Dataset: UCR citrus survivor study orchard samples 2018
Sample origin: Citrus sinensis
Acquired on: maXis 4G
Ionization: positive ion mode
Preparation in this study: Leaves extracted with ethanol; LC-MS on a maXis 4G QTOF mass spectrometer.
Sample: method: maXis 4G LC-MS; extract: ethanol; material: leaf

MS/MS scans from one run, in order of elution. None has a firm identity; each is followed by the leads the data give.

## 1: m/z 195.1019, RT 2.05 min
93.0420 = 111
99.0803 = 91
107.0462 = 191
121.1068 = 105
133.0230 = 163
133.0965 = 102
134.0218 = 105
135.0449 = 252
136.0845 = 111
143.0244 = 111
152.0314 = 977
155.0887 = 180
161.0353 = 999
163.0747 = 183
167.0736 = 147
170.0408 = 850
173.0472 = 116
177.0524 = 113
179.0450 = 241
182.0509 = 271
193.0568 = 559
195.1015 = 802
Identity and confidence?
Main product ions: 163.0747 C10H11O2+, 135.0449 C8H7O2+. Best ion formula, uncertain: C11H15O3+. Much of the strong signal is not assigned to this ion.

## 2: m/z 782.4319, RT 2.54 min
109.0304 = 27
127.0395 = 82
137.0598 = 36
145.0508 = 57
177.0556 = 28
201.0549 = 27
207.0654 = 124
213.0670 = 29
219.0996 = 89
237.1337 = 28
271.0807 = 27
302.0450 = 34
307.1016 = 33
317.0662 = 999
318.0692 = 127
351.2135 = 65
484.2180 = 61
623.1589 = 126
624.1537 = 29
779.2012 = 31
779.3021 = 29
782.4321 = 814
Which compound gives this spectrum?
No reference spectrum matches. Formula: undetermined. By mass alone: 145.0508 C7H5N4+, 127.0395 C6H7O3+.

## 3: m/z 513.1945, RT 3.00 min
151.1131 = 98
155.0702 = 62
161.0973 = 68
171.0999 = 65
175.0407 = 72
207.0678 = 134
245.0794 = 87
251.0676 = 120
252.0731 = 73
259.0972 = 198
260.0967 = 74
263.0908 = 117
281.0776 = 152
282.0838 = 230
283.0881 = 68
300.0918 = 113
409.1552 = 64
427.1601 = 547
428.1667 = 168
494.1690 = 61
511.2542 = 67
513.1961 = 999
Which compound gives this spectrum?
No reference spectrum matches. Formula: undetermined. By mass alone: 155.0702 C8H11O3+.

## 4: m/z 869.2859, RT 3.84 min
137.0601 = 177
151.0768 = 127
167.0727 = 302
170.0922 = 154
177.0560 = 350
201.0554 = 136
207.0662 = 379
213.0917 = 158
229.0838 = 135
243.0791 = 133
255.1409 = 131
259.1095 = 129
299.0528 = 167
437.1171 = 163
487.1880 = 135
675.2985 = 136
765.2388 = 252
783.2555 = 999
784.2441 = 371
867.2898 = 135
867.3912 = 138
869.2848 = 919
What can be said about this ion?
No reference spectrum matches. Formula: undetermined. By mass alone: 170.0922 C7H12N3O2+, 137.0601 C8H9O2+.

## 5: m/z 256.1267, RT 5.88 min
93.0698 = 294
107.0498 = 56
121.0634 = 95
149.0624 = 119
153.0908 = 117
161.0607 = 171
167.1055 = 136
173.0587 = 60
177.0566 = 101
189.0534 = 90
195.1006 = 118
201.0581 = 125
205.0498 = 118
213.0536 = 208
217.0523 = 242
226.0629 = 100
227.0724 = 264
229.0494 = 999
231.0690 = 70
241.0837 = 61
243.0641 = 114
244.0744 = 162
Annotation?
Best ion formula, uncertain: C13H19O5+. The selected precursor is its M+1 isotope peak.

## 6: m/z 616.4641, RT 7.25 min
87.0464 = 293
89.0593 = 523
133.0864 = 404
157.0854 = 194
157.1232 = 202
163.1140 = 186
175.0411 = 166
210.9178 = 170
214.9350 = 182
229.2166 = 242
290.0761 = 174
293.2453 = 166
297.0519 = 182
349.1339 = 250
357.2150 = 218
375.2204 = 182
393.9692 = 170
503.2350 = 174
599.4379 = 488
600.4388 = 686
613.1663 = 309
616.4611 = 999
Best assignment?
Best ion formula, uncertain: C30H66NO11+.

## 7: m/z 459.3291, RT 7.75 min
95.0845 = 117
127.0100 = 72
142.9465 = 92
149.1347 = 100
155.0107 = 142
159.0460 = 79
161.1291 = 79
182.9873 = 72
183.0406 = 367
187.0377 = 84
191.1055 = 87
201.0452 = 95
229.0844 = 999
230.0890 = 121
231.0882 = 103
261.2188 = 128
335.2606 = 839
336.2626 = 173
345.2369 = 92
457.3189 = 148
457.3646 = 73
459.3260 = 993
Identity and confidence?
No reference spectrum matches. Formula: undetermined. By mass alone: 161.1291 C7H17N2O2+.

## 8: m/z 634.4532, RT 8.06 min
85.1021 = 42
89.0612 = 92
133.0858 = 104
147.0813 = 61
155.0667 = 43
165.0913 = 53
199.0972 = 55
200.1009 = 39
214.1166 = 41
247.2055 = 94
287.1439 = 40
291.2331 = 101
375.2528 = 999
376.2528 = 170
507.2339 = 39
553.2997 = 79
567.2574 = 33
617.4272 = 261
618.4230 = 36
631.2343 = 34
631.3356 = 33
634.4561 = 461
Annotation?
Fragments: 617.4272 C33H61O10+, 133.0858 C6H13O3+. Best ion formula, uncertain: C33H64NO10+.

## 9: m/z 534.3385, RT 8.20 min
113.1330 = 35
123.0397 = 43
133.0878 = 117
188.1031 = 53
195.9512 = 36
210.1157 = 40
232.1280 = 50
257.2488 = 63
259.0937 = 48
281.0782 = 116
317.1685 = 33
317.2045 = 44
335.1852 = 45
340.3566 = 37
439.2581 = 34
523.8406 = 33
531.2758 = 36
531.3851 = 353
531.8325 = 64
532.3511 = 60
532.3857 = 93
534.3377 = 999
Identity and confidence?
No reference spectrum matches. Formula: undetermined. By mass alone: 113.1330 C8H17+.

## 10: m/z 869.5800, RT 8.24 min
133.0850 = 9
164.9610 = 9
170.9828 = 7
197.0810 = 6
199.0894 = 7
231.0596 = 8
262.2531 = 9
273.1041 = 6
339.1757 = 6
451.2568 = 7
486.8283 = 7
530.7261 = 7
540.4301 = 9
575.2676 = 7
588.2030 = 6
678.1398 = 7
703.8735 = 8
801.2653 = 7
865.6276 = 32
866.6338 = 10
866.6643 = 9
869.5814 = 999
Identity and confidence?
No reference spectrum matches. Formula: undetermined.

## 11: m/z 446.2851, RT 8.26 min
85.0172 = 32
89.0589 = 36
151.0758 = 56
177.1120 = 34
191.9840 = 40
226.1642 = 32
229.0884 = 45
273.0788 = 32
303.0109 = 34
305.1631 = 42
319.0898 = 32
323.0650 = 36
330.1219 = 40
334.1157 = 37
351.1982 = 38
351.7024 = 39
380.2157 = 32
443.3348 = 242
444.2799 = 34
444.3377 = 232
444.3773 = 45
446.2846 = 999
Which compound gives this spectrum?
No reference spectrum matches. Formula: undetermined. By mass alone: 151.0758 C9H11O2+.

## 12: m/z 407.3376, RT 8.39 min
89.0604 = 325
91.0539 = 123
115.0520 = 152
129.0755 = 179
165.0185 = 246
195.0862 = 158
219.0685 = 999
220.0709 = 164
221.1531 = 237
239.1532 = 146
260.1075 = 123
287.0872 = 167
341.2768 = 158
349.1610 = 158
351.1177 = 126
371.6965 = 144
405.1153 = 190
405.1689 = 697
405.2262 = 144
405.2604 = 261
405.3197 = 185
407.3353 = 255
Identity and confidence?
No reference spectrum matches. Formula: undetermined. By mass alone: 91.0539 C7H7+.

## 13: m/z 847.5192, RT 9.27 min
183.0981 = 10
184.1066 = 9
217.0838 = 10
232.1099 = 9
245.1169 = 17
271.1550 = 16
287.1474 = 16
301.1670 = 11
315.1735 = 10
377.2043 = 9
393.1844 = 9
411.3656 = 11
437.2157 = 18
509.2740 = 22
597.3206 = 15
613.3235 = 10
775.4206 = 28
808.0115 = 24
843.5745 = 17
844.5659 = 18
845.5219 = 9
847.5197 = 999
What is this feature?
Best ion formula, uncertain: C45H76NaO13+.

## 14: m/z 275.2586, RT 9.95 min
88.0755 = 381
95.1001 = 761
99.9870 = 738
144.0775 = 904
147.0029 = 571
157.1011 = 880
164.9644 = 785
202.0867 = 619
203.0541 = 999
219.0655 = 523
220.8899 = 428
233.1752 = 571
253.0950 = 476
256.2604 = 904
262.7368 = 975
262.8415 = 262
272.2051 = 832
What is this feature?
Best ion formula, uncertain: C16H35O3+. This ion alone may not settle the call.

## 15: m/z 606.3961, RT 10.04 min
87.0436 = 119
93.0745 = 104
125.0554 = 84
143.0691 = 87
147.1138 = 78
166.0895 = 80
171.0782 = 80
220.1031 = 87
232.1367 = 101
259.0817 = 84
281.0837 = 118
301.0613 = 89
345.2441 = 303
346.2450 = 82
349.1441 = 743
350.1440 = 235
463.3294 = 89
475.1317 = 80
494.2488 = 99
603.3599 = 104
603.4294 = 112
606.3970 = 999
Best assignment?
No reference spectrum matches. Formula: undetermined. By mass alone: 87.0436 C4H7O2+.
